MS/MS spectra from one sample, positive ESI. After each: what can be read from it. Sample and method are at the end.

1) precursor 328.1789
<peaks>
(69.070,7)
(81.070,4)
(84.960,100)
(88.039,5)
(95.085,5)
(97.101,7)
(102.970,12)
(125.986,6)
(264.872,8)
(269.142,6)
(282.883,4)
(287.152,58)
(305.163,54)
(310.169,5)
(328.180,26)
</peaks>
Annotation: By mass alone: 97.101 C7H13+, 95.085 C7H11+, 88.039 C3H6NO2+, 69.070 C5H9+. RT = 5.4 min

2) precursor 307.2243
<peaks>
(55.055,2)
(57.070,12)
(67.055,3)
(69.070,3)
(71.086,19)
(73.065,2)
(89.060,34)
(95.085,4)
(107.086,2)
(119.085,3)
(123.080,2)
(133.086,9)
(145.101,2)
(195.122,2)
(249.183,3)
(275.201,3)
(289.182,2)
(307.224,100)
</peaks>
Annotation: Best ion formula, uncertain: C17H32NaO3+. This scan alone may not settle the call. (p = 0.69). RT = 5.5 min.
Annotated peaks: 307.224: C17H32NaO3+ (precursor); 249.183: C14H26NaO2+ loss of C3H6O; 145.101: C11H13+; 123.080: C8H11O+; 119.085: C9H11+; 107.086: C8H11+; 95.085: C7H11+; 73.065: C4H9O+; 71.086: C5H11+; 69.070: C5H9+; 67.055: C5H7+; 57.070: C4H9+; 55.055: C4H7+

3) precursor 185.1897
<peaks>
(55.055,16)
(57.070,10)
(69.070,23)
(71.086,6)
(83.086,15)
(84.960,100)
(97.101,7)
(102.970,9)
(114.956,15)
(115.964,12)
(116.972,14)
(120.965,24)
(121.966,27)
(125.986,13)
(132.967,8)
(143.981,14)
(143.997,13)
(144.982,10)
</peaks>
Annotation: Best ion formula, uncertain: C12H25O+. Much of the strong signal is not assigned to this ion. RT = 5.5 min

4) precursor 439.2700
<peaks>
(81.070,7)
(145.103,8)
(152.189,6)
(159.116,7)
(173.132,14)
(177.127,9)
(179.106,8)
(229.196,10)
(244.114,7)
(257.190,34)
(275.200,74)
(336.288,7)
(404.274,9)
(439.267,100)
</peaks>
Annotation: Best ion formula, uncertain: C24H39O7+. (p = 0.78). RT = 5.5 min.
Annotated peaks: 439.267: C24H39O7+ (precursor); 275.200: C18H27O2+; 257.190: C18H25O+; 179.106: C11H15O2+; 177.127: C12H17O+; 173.132: C13H17+; 159.116: C12H15+; 81.070: C6H9+

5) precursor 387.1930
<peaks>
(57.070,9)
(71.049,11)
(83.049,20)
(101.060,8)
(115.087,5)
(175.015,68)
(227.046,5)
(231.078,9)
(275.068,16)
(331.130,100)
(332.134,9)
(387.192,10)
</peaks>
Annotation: Best ion formula, uncertain: C21H27N2O5+. (p = 0.75). RT = 5.5 min.
Annotated peaks: 387.192: C21H27N2O5+ (precursor); 331.130: C17H19N2O5+ loss of C4H8; 115.087: C5H11N2O+; 101.060: C5H9O2+; 83.049: C5H7O+; 71.049: C4H7O+; 57.070: C4H9+

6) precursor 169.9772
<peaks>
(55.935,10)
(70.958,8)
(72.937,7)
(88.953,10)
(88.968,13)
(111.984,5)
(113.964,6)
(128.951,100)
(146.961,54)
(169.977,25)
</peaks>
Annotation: Reads as inorganic or metal-containing ion. (p = 0.80). RT = 5.5 min

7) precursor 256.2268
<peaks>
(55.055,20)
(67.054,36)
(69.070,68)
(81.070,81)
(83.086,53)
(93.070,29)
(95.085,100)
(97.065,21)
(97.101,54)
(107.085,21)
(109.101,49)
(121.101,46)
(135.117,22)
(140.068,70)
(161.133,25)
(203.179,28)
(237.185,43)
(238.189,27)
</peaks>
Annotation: C15H30NO2+; most likely C15H26O2 as [M+NH4]+. No structure assigned. (p = 0.86). RT = 5.5 min.
Annotated peaks: 203.179: C15H23+ loss of 2 H2O + NH3; 161.133: C12H17+ loss of C3H13NO2; 135.117: C10H15+; 121.101: C9H13+; 109.101: C8H13+; 107.085: C8H11+; 97.101: C7H13+; 97.065: C6H9O+; 95.085: C7H11+; 93.070: C7H9+; 83.086: C6H11+; 81.070: C6H9+; 69.070: C5H9+; 67.054: C5H7+; 55.055: C4H7+

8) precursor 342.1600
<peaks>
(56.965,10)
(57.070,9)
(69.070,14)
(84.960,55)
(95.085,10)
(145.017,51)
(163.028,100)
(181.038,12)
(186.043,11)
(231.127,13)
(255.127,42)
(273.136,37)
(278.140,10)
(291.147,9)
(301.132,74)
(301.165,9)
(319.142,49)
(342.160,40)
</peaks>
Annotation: Reads as metal adduct ion. (p = 0.57). RT = 5.5 min

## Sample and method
Species: Mus musculus
Acquired on: Q Exactive
Study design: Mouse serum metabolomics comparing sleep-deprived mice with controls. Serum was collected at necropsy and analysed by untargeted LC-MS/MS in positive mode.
Sample: strain: C57BL/6N; extract: methanol-water (4:1); material: serum; method: C18 reverse phase, positive mode, Q Exactive; treatment: sleep deprivation
Data set: ONR Primary - plasma
